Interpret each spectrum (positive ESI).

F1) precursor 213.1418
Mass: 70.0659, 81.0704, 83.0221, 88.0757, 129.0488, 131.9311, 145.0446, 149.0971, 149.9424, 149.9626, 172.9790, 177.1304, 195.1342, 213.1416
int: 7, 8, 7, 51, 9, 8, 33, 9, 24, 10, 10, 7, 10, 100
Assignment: Low-mass fragments fit 81.0704 C6H9+, 70.0659 C4H8N+. Formula: undetermined. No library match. RT 3.0 min.

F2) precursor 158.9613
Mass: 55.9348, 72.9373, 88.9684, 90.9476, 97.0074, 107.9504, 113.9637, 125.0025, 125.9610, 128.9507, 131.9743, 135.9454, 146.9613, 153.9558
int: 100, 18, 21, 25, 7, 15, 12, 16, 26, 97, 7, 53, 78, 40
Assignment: Likely inorganic or metal-containing ion. Estimated probability 0.80. RT 3.0 min.

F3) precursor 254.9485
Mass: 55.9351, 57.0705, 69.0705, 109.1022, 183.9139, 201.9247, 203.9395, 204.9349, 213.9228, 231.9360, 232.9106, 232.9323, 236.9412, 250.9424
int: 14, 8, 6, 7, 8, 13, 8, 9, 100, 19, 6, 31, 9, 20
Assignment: Likely inorganic or metal-containing ion. Estimated probability 0.80. RT 3.0 min.

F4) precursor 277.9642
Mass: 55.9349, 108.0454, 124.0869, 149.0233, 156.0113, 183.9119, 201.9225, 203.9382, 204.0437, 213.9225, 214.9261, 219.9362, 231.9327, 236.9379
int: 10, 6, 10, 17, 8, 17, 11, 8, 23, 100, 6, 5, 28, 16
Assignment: Likely inorganic or metal-containing ion. Estimated probability 0.80. RT 3.0 min.

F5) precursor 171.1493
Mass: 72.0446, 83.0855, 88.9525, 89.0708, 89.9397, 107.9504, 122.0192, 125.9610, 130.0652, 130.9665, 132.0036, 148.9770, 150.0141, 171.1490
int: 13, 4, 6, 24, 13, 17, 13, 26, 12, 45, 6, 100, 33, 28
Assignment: Ion formula probably C9H19N2O+. Some main peaks are unassigned, so the spectrum may be mixed. RT 3.1 min.

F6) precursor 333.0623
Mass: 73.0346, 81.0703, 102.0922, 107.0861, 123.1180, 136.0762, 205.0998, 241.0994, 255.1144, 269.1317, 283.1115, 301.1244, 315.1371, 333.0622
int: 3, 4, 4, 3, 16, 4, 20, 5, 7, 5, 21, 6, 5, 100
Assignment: Ion formula C12H14N4NaO4S+; adduct and structure open. This ion alone may not settle the call. RT 3.1 min.

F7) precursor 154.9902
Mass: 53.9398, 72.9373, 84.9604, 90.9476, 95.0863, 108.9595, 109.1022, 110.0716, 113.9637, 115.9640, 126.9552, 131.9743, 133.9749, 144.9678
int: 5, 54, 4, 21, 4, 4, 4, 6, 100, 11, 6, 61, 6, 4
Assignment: Likely inorganic or metal-containing ion. Estimated probability 0.80. RT 3.1 min.

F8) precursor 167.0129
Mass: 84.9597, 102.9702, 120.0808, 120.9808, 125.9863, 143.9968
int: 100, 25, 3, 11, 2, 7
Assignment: Likely inorganic or metal-containing ion. Estimated probability 0.80. RT 3.1 min.

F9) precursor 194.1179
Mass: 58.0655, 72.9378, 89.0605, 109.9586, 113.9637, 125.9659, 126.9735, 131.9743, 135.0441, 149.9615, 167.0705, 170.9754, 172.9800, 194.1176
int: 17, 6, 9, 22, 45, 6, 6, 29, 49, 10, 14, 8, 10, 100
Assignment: Ion formula probably C11H16NO2+. RT 3.1 min.

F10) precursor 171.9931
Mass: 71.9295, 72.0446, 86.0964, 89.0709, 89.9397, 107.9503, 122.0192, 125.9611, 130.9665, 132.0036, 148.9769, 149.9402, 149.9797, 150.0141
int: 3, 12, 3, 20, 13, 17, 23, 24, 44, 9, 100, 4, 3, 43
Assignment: Likely inorganic or metal-containing ion. Estimated probability 0.80. RT 3.1 min.

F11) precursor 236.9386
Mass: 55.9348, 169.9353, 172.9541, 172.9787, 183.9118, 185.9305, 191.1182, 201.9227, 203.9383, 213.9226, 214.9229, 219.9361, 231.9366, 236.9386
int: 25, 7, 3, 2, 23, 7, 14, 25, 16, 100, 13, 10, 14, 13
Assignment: Likely inorganic or metal-containing ion. Estimated probability 0.80. RT 3.1 min.

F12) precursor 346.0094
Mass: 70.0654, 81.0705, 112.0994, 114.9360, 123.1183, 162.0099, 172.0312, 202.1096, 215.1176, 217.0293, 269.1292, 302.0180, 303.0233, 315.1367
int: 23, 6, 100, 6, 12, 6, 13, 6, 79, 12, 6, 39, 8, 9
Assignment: Mass differences fit CO2 to 302.0180. Low-mass fragments fit 81.0705 C6H9+, 70.0654 C4H8N+. Often a marker: 70.0654 (proline immonium); isomers are possible. Formula: undetermined. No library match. RT 3.1 min.

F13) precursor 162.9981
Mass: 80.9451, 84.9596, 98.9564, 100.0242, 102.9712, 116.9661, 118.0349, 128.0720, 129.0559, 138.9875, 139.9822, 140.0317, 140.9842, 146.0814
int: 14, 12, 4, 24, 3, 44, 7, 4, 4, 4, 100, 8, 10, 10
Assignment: Likely inorganic or metal-containing ion. This scan alone may not settle the call. Estimated probability 0.78. RT 3.2 min.

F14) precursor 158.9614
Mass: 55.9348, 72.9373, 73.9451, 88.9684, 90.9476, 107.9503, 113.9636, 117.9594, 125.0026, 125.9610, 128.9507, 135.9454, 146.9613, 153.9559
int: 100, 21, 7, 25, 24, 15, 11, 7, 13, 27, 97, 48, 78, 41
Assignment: Likely inorganic or metal-containing ion. Estimated probability 0.80. RT 3.2 min.

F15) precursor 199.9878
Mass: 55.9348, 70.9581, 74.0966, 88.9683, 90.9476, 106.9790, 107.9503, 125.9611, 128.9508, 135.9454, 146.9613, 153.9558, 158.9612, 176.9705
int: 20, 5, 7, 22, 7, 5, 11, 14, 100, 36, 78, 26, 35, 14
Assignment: Likely inorganic or metal-containing ion. Estimated probability 0.80. RT 3.2 min.

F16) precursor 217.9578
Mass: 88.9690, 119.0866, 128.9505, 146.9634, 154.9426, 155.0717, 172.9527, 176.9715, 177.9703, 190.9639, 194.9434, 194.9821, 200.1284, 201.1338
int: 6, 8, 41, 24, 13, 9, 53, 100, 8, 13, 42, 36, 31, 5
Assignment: Likely inorganic or metal-containing ion. Estimated probability 0.80. RT 3.2 min.

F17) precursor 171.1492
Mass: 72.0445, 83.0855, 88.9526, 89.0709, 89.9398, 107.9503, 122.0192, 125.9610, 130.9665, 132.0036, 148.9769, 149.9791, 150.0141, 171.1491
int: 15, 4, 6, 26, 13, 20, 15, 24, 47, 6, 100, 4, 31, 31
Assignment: Ion formula probably C9H19N2O+. Some main peaks are unassigned, so the spectrum may be mixed. RT 3.2 min.

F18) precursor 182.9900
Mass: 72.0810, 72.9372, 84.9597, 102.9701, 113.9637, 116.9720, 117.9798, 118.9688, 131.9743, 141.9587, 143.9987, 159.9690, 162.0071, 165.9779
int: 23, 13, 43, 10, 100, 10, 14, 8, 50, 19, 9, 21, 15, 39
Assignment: Likely inorganic or metal-containing ion. Estimated probability 0.80. RT 3.3 min.

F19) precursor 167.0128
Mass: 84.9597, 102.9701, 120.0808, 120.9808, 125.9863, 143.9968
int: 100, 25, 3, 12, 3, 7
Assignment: Likely inorganic or metal-containing ion. Estimated probability 0.80. RT 3.3 min.

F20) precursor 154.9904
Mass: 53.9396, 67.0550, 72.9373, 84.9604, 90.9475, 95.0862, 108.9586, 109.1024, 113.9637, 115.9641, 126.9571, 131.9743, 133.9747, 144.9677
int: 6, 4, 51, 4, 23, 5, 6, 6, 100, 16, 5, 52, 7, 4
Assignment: Likely inorganic or metal-containing ion. Estimated probability 0.80. RT 3.3 min.

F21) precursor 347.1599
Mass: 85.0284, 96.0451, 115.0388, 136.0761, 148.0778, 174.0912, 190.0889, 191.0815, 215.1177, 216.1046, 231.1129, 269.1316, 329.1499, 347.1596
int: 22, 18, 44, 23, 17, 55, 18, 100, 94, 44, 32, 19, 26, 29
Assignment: Ion formula probably C18H23N2O5+. Estimated probability 0.75. RT 3.4 min.
Assigned peaks: 347.1596 precursor; 329.1499 C18H21N2O4+ (loss of H2O); 231.1129 C13H15N2O2+ (loss of C5H8O3); 215.1177 C13H15N2O+ (loss of C5H8O4); 191.0815 C10H11N2O2+ (loss of C8H12O3); 174.0912 C11H12NO+ (loss of C7H11NO4); 136.0761 C8H10NO+; 115.0388 C5H7O3+; 96.0451 C5H6NO+; 85.0284 C4H5O2+

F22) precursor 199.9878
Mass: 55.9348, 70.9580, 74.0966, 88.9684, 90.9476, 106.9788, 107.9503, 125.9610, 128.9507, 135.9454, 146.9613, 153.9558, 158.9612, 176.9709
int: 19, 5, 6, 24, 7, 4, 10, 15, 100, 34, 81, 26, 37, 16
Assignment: Likely inorganic or metal-containing ion. Estimated probability 0.80. RT 3.4 min.

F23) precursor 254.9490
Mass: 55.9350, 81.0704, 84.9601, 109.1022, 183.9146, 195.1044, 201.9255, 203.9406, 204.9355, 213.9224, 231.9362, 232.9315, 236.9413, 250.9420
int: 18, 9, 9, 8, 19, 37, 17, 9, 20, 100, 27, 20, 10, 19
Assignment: Likely inorganic or metal-containing ion. Estimated probability 0.80. RT 3.4 min.

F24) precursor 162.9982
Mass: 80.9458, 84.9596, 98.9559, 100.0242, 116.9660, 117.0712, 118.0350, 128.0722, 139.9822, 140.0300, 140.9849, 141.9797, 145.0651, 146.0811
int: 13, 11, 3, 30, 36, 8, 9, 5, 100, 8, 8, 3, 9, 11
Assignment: Likely inorganic or metal-containing ion. This scan alone may not settle the call. Estimated probability 0.78. RT 3.4 min.

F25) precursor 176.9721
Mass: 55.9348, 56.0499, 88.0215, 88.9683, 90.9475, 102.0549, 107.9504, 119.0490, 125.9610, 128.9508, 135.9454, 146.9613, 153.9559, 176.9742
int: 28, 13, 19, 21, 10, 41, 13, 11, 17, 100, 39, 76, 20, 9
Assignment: Likely inorganic or metal-containing ion. Estimated probability 0.80. RT 3.4 min.

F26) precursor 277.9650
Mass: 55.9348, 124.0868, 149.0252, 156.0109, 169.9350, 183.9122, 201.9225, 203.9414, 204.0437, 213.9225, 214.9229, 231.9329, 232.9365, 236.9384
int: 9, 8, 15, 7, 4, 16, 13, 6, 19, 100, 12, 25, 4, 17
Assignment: Likely inorganic or metal-containing ion. Estimated probability 0.80. RT 3.4 min.

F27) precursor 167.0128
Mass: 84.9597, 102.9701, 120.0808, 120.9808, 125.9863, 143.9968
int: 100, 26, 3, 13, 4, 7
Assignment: Likely inorganic or metal-containing ion. Estimated probability 0.80. RT 3.5 min.

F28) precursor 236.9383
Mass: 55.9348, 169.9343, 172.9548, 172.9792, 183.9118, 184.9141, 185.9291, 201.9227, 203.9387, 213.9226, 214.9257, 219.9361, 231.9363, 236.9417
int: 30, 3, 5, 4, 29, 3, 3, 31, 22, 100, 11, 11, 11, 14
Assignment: Likely inorganic or metal-containing ion. Estimated probability 0.80. RT 3.5 min.

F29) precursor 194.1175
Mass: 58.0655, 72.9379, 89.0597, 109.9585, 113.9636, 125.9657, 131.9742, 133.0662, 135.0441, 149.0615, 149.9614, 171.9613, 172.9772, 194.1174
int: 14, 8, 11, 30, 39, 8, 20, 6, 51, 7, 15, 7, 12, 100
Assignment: Ion formula probably C11H16NO2+. RT 3.5 min.

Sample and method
Species: Homo sapiens
Mass spectrometer: Q Exactive
Preparation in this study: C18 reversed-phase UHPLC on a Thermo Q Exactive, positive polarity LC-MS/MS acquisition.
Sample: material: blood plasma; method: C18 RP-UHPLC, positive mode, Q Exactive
Study: ONR HumanStudy
